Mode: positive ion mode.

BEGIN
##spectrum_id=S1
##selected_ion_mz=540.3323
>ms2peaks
126.0217(10)[C2H8NO3S+] 135.1178(5) 147.1178(5) 149.1344(5)
161.1324(9)[C12H17+] 163.1477(4)[C12H19+] 175.1485(8)[C13H19+] 187.1487(5)[C14H19+]
189.1640(7)[C14H21+] 201.1637(22)[C15H21+] 215.1779(17)[C16H23+] 229.1942(4)[C17H25+]
243.2092(6)[C18H27+] 250.1106(11)[C10H20NO4S+] 255.2100(6)[C19H27+] 330.1683(5)
344.1888(6)[C17H30NO4S+] 356.1867(6)[C18H30NO4S+] 381.3123(18)[C27H41O+] 382.3195(5)
441.3322(100)[C29H45O3+ (H5NO3S lost)] 442.3363(34) 443.3404(7) 459.3437(25)[C29H47O4+ (H3NO2S lost)]
460.3486(10) 504.3127(5)[C29H46NO4S+ (2 H2O lost)] 506.3286(43) 507.3330(12)
END
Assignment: Ion formula probably C29H50NO6S+. Likely class: Steroids and steroid derivatives. A better scan would help confirm this. Confidence 0.90. tR 5.3 min.

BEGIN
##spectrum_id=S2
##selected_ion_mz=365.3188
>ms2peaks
107.0846(30)[C8H11+] 109.0980(23) 119.0834(23) 121.1009(24)[C9H13+]
133.0986(30) 145.1008(59)[C11H13+] 147.1150(59)[C11H15+] 157.1013(19)[C12H13+]
159.1180(55) 161.1305(29)[C12H17+] 171.1168(29)[C13H15+] 173.1327(42)[C13H17+]
185.1323(26)[C14H17+] 187.1476(33)[C14H19+] 199.1475(34)[C15H19+] 201.1622(28)[C15H21+]
211.1446(20) 213.1628(40)[C16H21+] 215.1777(52)[C16H23+] 227.1804(27)[C17H23+]
253.1928(39)[C19H25+] 254.2025(21) 255.2134(41) 257.2267(23)[C19H29+]
281.2259(43)[C21H29+ (C6H12 lost)] 282.2254(21) 283.2393(19)[C21H31+ (C6H10 lost)] 365.3175(100)[C27H41+ precursor]
END
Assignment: Ion formula probably C27H41+. Likely class: Steroids and steroid derivatives. Confidence 0.88. tR 5.3 min.
Possible structures for C27H44O2 [M+H-2H2O]+ (probability): CC(C)=CCCC(C)C1CCC2C3CC=C4CC(O)CCC4(C)C3CC(O)C12C (11%); CC(C)=CCCC(C)C1CCC2=C3C(O)CC4CC(O)CCC4(C)C3CCC21C (in silico) (3%); other (86%)

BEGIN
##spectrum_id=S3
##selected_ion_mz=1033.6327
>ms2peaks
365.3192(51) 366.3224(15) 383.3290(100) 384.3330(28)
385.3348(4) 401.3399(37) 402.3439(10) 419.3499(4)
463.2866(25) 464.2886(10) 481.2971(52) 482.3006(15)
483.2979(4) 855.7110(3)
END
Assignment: Ion formula probably C54H97O14S2+. Confidence 0.57. tR 5.3 min.

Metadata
Source given for the study: animalia
MS platform: maXis
Preparation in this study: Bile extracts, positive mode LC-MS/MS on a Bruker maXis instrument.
Material: bile
Method: positive mode LC-MS/MS, maXis
Project: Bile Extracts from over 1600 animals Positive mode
Keywords: Bile Acids, Animals, Bile Salts
